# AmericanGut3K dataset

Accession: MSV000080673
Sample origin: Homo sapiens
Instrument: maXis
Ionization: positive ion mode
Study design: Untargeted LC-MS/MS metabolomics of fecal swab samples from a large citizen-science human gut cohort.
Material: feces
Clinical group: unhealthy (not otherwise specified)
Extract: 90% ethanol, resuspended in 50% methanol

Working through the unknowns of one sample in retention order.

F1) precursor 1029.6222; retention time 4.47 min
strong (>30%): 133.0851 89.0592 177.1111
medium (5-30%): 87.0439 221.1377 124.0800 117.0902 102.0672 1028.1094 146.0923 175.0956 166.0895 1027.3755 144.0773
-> By mass alone: 89.0592 C4H9O2+, 87.0439 C4H7O2+. Commonly read as 89.0592 (polyethylene glycol unit), though other structures fit. No formula scored well. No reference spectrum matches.

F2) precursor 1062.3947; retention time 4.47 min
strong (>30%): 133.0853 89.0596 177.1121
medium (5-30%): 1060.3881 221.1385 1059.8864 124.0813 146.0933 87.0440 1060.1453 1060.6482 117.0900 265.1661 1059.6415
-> By mass alone: 89.0596 C4H9O2+, 87.0440 C4H7O2+. Commonly read as 89.0596 (polyethylene glycol unit), though other structures fit. No formula scored well. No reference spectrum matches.

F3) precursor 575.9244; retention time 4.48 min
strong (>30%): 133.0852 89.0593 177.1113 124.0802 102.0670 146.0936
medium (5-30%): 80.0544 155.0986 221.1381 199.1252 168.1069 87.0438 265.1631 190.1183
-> By mass alone: 89.0593 C4H9O2+, 87.0438 C4H7O2+. Commonly read as 89.0593 (polyethylene glycol unit), though other structures fit. No formula scored well. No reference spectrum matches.

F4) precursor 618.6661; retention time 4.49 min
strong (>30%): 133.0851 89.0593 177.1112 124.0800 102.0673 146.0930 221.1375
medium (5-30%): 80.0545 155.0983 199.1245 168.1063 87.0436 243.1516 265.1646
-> By mass alone: 89.0593 C4H9O2+, 87.0436 C4H7O2+. Commonly read as 89.0593 (polyethylene glycol unit), though other structures fit. No formula scored well. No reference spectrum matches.

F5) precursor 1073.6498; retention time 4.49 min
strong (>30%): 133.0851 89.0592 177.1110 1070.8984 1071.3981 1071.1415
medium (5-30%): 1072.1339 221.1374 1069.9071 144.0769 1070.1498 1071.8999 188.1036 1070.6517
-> By mass alone: 89.0592 C4H9O2+. Commonly read as 89.0592 (polyethylene glycol unit), though other structures fit. No formula scored well. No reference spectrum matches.

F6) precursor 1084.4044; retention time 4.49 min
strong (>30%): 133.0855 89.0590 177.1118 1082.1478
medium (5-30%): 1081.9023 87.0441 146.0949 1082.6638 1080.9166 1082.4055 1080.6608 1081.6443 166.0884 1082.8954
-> By mass alone: 89.0590 C4H9O2+, 87.0441 C4H7O2+. Commonly read as 89.0590 (polyethylene glycol unit), though other structures fit. No formula scored well. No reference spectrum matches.

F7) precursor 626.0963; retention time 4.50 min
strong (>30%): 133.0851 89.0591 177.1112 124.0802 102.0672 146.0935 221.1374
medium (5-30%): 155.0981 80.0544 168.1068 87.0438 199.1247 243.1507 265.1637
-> By mass alone: 89.0591 C4H9O2+, 87.0438 C4H7O2+. Commonly read as 89.0591 (polyethylene glycol unit), though other structures fit. No formula scored well. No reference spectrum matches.

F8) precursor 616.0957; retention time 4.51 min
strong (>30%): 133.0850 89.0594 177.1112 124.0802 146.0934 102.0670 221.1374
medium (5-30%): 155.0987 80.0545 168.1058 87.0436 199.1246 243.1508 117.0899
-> By mass alone: 89.0594 C4H9O2+, 87.0436 C4H7O2+. Commonly read as 89.0594 (polyethylene glycol unit), though other structures fit. No formula scored well. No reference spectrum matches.

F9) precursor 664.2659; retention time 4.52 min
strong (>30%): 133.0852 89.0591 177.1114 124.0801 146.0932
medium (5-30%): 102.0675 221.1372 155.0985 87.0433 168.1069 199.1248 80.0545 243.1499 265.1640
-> By mass alone: 89.0591 C4H9O2+, 87.0433 C4H7O2+. Commonly read as 89.0591 (polyethylene glycol unit), though other structures fit. No formula scored well. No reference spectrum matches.

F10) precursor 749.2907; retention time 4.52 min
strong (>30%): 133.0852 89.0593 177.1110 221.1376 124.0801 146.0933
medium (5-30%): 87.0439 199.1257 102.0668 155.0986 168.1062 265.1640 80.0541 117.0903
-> By mass alone: 89.0593 C4H9O2+, 87.0439 C4H7O2+. Commonly read as 89.0593 (polyethylene glycol unit), though other structures fit. No formula scored well. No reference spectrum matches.

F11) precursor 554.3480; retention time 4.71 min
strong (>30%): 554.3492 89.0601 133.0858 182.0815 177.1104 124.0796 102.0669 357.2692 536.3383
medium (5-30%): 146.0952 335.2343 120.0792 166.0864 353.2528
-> By mass alone: 166.0864 C9H12NO2+, 146.0952 C10H12N+, 133.0858 C6H13O3+, 89.0601 C4H9O2+. Commonly read as 133.0858 (polyethylene glycol unit), 89.0601 (polyethylene glycol unit), though other structures fit. No formula scored well. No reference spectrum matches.

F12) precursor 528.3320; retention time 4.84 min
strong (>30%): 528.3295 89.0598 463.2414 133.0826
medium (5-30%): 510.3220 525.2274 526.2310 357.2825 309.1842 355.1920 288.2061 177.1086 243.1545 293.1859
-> The ion is C31H46NO6+. This scan alone may not settle the call.

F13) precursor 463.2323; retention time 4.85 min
strong (>30%): 147.1158 [C11H15+] 287.2007 [C19H27O2+] 428.3177 463.2310 [precursor] 191.1047 [C12H15O2+] 141.0176 [C6H5O4+] 119.0835
medium (5-30%): 148.1200 205.1210 [C13H17O2+] 288.1999 217.1171 387.2029 446.3267 149.0599 [C9H9O2+]
-> Best ion formula, uncertain: C25H35O8+.

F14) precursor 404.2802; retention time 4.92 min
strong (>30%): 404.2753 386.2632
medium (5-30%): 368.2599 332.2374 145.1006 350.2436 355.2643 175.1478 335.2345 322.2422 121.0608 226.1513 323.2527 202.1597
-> Best ion formula, uncertain: C24H38NO4+. This scan alone may not settle the call.

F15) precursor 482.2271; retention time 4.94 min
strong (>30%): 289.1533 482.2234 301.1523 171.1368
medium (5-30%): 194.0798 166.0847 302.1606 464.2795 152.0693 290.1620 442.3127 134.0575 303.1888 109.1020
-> Neutral losses: C6H12O6 to 302.1606. Candidate ion formulas, none certain: C26H32N3O6+ (80% of fragment height). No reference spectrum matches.

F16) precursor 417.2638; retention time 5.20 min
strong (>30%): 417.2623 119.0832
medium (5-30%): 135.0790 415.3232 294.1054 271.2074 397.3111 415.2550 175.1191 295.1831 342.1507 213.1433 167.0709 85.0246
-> No formula scored well. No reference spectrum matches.

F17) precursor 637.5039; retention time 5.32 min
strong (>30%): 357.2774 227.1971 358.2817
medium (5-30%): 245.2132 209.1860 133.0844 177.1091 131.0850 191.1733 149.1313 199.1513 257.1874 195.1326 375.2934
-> By mass alone: 149.1313 C11H17+, 131.0850 C10H11+. No formula scored well. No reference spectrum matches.

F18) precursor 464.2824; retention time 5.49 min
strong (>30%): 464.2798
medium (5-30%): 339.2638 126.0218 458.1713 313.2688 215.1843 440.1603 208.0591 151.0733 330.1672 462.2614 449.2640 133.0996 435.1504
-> The ion is C26H42NO4S+. This scan alone may not settle the call.

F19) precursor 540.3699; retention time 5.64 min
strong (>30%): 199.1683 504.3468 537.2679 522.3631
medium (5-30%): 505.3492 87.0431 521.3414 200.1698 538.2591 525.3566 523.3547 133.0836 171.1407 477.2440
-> The ion is C33H50NO5+. This scan alone may not settle the call.

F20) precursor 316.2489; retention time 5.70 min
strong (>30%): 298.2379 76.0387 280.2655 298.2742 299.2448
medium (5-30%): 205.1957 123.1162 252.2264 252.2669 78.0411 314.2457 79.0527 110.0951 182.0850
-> The ion is C17H34NO4+.

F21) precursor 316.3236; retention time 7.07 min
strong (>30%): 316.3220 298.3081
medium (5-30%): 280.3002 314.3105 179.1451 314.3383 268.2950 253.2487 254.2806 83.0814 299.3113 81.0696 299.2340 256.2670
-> Neutral losses: 2 H2O to 280.3002. By mass alone: 81.0696 C6H9+. No formula scored well. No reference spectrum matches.
